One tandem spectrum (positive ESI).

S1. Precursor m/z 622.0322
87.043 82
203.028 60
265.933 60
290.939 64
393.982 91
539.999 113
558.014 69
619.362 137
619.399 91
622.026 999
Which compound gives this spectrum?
Neutral losses: CH2O2 + H2O to 558.014. Formula: undetermined. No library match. It comes off at 679 s.

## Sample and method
Acquired on: maXis
Run type: blank
Study: CalTech murine model autism study
Accession: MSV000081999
